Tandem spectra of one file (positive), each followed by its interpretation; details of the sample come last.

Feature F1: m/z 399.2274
Very strong (> 60 %): m/z 168.1021 [C9H14NO2+]
Strong (25–60 %): m/z 107.0493 [C7H7O+]
Medium (5–25 %): m/z 293.1860 [C16H25N2O3+], 108.0808 [C7H10N+], 150.0915 [C9H12NO+], 275.1753 [C16H23N2O2+], 274.1438 [C16H20NO3+], 169.1055
Weak (≤ 5 %): m/z 294.1898, 83.0856 [C6H11+]
Which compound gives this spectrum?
C23H31N2O4+; most likely C23H30N2O4 as [M+H]+. No structure assigned. Retention time: 3.8 min.

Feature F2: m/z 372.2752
Very strong (> 60 %): m/z 355.2636
Strong (25–60 %): m/z 81.0701 [C6H9+], 107.0858 [C8H11+], 159.1170 [C12H15+], 105.0700 [C8H9+]
Medium (5–25 %): m/z 93.0700 [C7H9+], 135.1172 [C10H15+], 95.0856 [C7H11+], 145.1016 [C11H13+], 119.0859 [C9H11+]
Identity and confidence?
C20H38NO5+; most likely C20H34O5 as [M+NH4]+. No structure assigned. Retention time: 3.8 min.

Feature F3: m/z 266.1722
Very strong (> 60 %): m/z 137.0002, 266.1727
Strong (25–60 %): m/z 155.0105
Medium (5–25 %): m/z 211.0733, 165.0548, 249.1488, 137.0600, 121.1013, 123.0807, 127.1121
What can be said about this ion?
Small ions: 127.1121 C8H15O+. Retention time: 3.8 min.

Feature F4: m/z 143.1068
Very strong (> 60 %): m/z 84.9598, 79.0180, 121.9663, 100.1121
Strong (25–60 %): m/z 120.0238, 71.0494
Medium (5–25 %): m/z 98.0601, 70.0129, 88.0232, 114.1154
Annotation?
Tentative composition C8H15O2+. Much of the strong signal is not assigned to this ion. Retention time: 3.9 min.

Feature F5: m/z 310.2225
Very strong (> 60 %): m/z 201.1490 [C11H21O3+], 275.1853 [C14H27O5+ loss of H2O + NH3], 127.1120 [C8H15O+], 57.0703 [C4H9+]
Strong (25–60 %): m/z 75.0443 [C3H7O2+], 57.0339 [C3H5O+]
Medium (5–25 %): m/z 131.0705 [C6H11O3+], 109.1013 [C8H13+], 276.1888, 202.1523
Best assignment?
[M+NH4]+ of C14H28O6; a weak lead is [3-(2,3-dihydroxypropoxy)-2-hydroxypropyl] octanoate, CCCCCCCC(=O)OCC(O)COCC(O)CO or something close to it. Likely class: Glycerolipids. Retention time: 3.9 min.
Chance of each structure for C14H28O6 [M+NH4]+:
- 0.42 [3-(2,3-dihydroxypropoxy)-2-hydroxypropyl] octanoate, CCCCCCCC(=O)OCC(O)COCC(O)CO
- 0.04 [1-(2,3-dihydroxypropoxy)-3-hydroxypropan-2-yl] octanoate, CCCCCCCC(=O)OC(CO)COCC(O)CO
- 0.03 [2-(2,3-dihydroxypropoxy)-3-hydroxypropyl] octanoate, CCCCCCCC(=O)OCC(CO)OCC(O)CO
- 0.51 not listed

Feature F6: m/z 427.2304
Very strong (> 60 %): m/z 427.2309 [C20H36NaO8+ precursor]
Medium (5–25 %): m/z 59.0497 [C3H7O+], 107.0858 [C8H11+], 95.0856 [C7H11+], 165.0917 [C10H13O2+], 119.0857 [C9H11+], 145.1015 [C11H13+], 67.0547 [C5H7+], 81.0700 [C6H9+], 125.0966 [C8H13O+]
Identity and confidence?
C20H36NaO8+; most likely C20H36O8 as [M+Na]+. No structure assigned. A better scan would help confirm this. Retention time: 3.9 min.

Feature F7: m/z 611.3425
Very strong (> 60 %): m/z 168.1020 [C9H14NO2+]
Strong (25–60 %): m/z 293.1858 [C16H25N2O3+], 150.0915 [C9H12NO+]
Medium (5–25 %): m/z 180.1022 [C10H14NO2+], 108.0808 [C7H10N+], 275.1749 [C16H23N2O2+], 169.1053, 294.1902
Weak (≤ 5 %): m/z 276.1801, 181.1055
Annotation?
Tentative composition C33H47N4O7+. Likely class: Tetrapyrroles and derivatives. Retention time: 3.9 min.

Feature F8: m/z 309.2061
Very strong (> 60 %): m/z 275.1854, 201.1489 [C11H21O3+], 127.1120 [C8H15O+], 57.0704 [C4H9+]
Strong (25–60 %): m/z 309.2040 [C18H29O4+ precursor], 109.1013 [C8H13+], 75.0443 [C3H7O2+], 57.0340 [C3H5O+]
Medium (5–25 %): m/z 273.1850 [C18H25O2+ loss of 2 H2O], 99.0441 [C5H7O2+]
Best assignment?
Composition C18H29O4+; not identified further. A better scan would help confirm this. Retention time: 3.9 min.

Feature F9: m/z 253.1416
Very strong (> 60 %): m/z 198.0813
Strong (25–60 %): m/z 163.0753, 105.0336 [C7H5O+], 253.1417 [C12H22NaO4+ precursor]
Medium (5–25 %): m/z 97.0649 [C6H9O+], 123.0806 [C8H11O+], 95.0856 [C7H11+], 107.0856 [C8H11+], 133.1015 [C10H13+], 121.1014 [C9H13+]
Best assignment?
Tentative composition C12H22NaO4+. This ion alone may not settle the call. Retention time: 3.9 min.

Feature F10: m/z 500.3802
Very strong (> 60 %): m/z 59.0496 [C3H7O+]
Strong (25–60 %): m/z 117.0912 [C6H13O2+]
Medium (5–25 %): m/z 175.1332 [C9H19O3+], 57.0341 [C3H5O+], 261.1109
Weak (≤ 5 %): m/z 233.1751 [C12H25O4+], 60.0530, 99.0806, 95.0856, 262.1132
What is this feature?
Tentatively PPG (8), CC(O)COC(C)COC(C)COC(C)COC(C)COC(C)COC(C)COC(C)CO (C24H50O9, [M+NH4]+). Likely class: Organooxygen compounds. Retention time: 4.0 min.
Chance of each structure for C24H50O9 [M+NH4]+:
- 0.70 PPG (8), CC(O)COC(C)COC(C)COC(C)COC(C)COC(C)COC(C)COC(C)CO
- 0.06 CC(O)COC(C)COC(C)COC(C)COCC(C)OCC(C)OCC(C)OCC(C)O
- 0.24 not listed

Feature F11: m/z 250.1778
Very strong (> 60 %): m/z 250.1777 [C13H25NNaO2+ precursor]
Strong (25–60 %): m/z 59.0496 [C3H7O+]
Medium (5–25 %): m/z 107.0856 [C8H11+]
Weak (≤ 5 %): m/z 109.0649 [C7H9O+], 121.1014 [C9H13+], 57.0703 [C4H9+], 233.1536, 95.0856 [C7H11+], 99.0804 [C6H11O+], 133.1013 [C10H13+]
Annotation?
[M+Na]+ of C13H25NO2; a weak lead is 13-aminotridec-8-enoic acid, NCCCCC=CCCCCCCC(=O)O or something close to it. This ion alone may not settle the call. Retention time: 4.0 min.

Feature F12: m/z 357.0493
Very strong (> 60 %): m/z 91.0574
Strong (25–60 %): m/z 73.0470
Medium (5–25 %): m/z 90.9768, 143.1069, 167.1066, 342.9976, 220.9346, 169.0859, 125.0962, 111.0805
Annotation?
Small ions: 143.1069 C8H15O2+, 125.0962 C8H13O+, 111.0805 C7H11O+. Retention time: 4.1 min.

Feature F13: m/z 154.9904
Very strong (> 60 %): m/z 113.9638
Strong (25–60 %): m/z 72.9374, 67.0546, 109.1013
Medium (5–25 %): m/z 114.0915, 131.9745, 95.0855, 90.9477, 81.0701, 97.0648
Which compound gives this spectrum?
Probably not a sample metabolite as such: iron adduct ion, FeC4H7N2O+. Retention time: 4.1 min.

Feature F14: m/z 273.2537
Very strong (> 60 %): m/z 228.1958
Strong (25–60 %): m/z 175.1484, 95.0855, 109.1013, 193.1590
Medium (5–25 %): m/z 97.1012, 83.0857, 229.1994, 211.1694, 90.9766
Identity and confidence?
Precursor loses C2H7N to 228.1958. Small ions: 109.1013 C8H13+, 97.1012 C7H13+, 95.0855 C7H11+, 83.0857 C6H11+. Formula candidates: C15H33N2O2+ (score 0.22, explains 74%). Retention time: 4.1 min.

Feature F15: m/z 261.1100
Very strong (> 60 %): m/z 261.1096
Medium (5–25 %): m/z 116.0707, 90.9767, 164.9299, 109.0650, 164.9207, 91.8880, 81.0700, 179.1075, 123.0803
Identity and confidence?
Composition C13H18NaO4+; not identified further. This ion alone may not settle the call. Retention time: 4.1 min.
